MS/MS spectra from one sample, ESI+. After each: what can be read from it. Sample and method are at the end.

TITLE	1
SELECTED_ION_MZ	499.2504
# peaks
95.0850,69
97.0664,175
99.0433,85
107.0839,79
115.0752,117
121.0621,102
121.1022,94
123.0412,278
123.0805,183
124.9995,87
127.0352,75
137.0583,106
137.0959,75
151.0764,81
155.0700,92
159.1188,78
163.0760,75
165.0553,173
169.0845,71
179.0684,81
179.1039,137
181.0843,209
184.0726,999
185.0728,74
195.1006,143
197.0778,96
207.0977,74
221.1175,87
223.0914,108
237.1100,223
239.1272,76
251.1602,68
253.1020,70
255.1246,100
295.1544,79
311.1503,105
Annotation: By mass alone: 121.1022 C9H13+. Elutes at 4.9 min.

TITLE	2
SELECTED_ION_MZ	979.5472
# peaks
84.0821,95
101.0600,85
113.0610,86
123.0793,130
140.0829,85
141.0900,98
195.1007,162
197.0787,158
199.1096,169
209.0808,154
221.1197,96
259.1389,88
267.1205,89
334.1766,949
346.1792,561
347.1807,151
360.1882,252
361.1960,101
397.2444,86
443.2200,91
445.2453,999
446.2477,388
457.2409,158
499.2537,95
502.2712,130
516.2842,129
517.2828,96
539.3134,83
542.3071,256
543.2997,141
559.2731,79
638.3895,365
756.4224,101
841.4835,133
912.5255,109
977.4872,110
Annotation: By mass alone: 113.0610 C6H9O2+, 84.0821 C5H10N+. Elutes at 5.3 min.

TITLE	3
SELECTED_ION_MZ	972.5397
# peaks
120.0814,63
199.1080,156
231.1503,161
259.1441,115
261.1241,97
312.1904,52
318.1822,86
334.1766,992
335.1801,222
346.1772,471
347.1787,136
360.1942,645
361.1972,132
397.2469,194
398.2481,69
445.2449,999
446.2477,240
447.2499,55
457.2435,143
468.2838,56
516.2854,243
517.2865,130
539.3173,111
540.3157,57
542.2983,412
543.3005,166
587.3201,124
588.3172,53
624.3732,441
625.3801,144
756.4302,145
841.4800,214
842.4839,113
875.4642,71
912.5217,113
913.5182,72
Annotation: Mass differences fit C2H4O2 to 912.5217. By mass alone: 120.0814 C8H10N+. Elutes at 5.3 min.

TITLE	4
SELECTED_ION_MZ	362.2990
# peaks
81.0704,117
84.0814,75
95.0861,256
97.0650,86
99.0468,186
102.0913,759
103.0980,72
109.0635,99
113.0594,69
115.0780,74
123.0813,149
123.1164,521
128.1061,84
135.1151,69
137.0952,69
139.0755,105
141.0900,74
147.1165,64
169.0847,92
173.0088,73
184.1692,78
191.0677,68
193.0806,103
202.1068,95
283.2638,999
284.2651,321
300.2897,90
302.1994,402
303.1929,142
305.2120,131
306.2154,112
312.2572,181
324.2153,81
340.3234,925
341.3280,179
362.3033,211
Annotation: By mass alone: 103.0980 C3H11N4+, 95.0861 C7H11+, 84.0814 C5H10N+, 81.0704 C6H9+. Elutes at 4.9 min.

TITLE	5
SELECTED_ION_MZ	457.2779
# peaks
83.0860,50 [C6H11+]
95.0494,87 [C6H7O+]
95.0855,48 [C7H11+]
97.0657,112 [C6H9O+]
109.0647,95 [C7H9O+]
109.1034,70
113.0588,47 [C6H9O2+]
121.0608,42
121.0997,128
123.0433,101
123.0801,194
127.0752,66 [C7H11O2+]
137.0603,59
137.0965,134 [C9H13O+]
139.0745,119 [C8H11O2+]
147.0884,46
149.0956,54 [C10H13O+]
151.0783,64
155.1078,59 [C9H15O2+]
169.0864,82 [C9H13O3+]
181.0843,77
183.0607,49
183.1024,50 [C10H15O3+]
193.0833,47
197.0785,60
205.0871,44 [C12H13O3+]
219.0998,48
237.1097,145
251.1283,47 [C14H19O4+]
253.1073,43 [C13H17O5+]
255.1218,126 [C13H19O5+]
267.1208,65
269.1378,68 [C14H21O5+ (C10H20O3 lost)]
329.1523,56
455.2218,48
457.2769,999 [C24H41O8+ (precursor)]
Annotation: Best ion formula, uncertain: C24H41O8+. The call may need more than this one scan. (p = 0.56). Elutes at 5.2 min.

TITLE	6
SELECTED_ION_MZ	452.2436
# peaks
95.0843,40
107.0865,27
109.1013,67 [C8H13+]
121.1012,74 [C9H13+]
122.0601,25
122.1017,30
123.0430,64
123.0799,41
123.1164,54 [C9H15+]
135.1151,27
139.0747,32
148.0385,209 [C8H6NO2+]
165.0871,27
169.0856,35
177.0885,30
178.0540,23
181.0847,22
189.1273,32
190.0514,30
191.1800,58 [C14H23+]
202.0500,902 [C11H8NO3+]
203.0544,101
207.1036,24
209.0751,32
211.0974,25
221.1106,26
221.1582,23
223.0962,24
235.1331,36 [C14H19O3+]
239.0905,28
267.1232,23
282.2810,24
313.2755,128
392.2183,57
449.2227,24
452.2440,999 [C27H34NO5+ (precursor)]
Annotation: Tentatively GERI-BP001, CC(=O)OC1CCC2(C)C3Cc4c(cc(-c5cccnc5)oc4=O)OC3(C)CCC2C1(C)C (C27H33NO5, [M+H]+). (p = 0.60). Elutes at 5.0 min.
Structure candidates for C27H33NO5 [M+H]+, most likely first: 0.60 GERI-BP001, CC(=O)OC1CCC2(C)C3Cc4c(cc(-c5cccnc5)oc4=O)OC3(C)CCC2C1(C)C | 0.04 COC(=O)C1CCC2(C)C3Cc4c(cc(-c5cccnc5)oc4=O)OC3(C)CCC2C1(C)C | 0.36 something else

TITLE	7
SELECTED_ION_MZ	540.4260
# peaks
81.0695,34
97.0669,17
99.0434,14
102.0914,99 [C5H12NO+]
109.0649,13
113.0608,21
123.0432,30
123.0802,31
123.1178,206 [C9H15+]
124.1186,22
137.0579,33
137.0943,17
167.0672,12
169.0864,13
177.0890,14
181.0816,17
183.0642,12
183.0993,17
195.0981,23
209.0761,12
223.0946,14
237.1116,31
251.1259,27
253.1031,24
267.1204,14
283.2642,344 [C18H35O2+]
284.2654,86
293.1730,16
295.1478,20
300.2930,28
340.3213,999 [C21H42NO2+]
341.3248,290
342.3313,27
366.3354,42 [C23H44NO2+ (C8H14O4 lost)]
422.4001,16
540.4257,223 [C31H58NO6+ (precursor)]
Annotation: Ion C31H58NO6+, likely [M+H]+ of C31H57NO6; structure open. (p = 0.79). Elutes at 5.3 min.
Structure candidates for C31H57NO6 [M+H]+, most likely first: 0.23 CCCCCCCCCCCCCCCC(=O)OCCN1C(C)(C)CC(OC(=O)CCC(=O)O)CC1(C)C (in silico) | 0.77 something else

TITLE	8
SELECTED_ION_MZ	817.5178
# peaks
100.1119,511 [C6H14N+]
101.1160,33
129.0647,34
156.1018,67 [C8H14NO2+]
185.1278,25
199.1438,28
210.1485,43 [C12H20NO2+]
225.1259,35
227.1777,132 [C12H23N2O2+]
228.1776,35
256.1663,999 [C12H22N3O3+]
257.1688,130
308.1993,38
336.1960,26
383.2651,212
384.2680,63
407.2660,97
433.2842,31
435.2605,246
436.2665,66
451.2979,35
515.2638,29
562.3607,433
563.3249,81 [C31H47O9+]
563.3627,164
564.3167,23
564.3660,41
591.3469,47 [C24H47N8O9+]
662.4212,40
689.4576,41
690.4194,318
691.4207,130
692.4250,29
718.4542,41 [C36H60N7O8+ (C5H9NO lost)]
789.5210,23
817.5187,665 [C41H69N8O9+ (precursor)]
Annotation: Best ion formula, uncertain: C41H69N8O9+. (p = 0.66). Elutes at 4.7 min.

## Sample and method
Sample origin: Scopulariopsis fusca
Mass spectrometer: impact HD
Preparation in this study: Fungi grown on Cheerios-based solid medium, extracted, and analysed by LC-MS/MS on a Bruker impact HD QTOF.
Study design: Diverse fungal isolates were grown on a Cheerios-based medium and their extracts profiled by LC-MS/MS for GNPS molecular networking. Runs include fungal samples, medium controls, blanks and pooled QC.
Medium: Cheerios-based medium
Material: fungal culture extract
Data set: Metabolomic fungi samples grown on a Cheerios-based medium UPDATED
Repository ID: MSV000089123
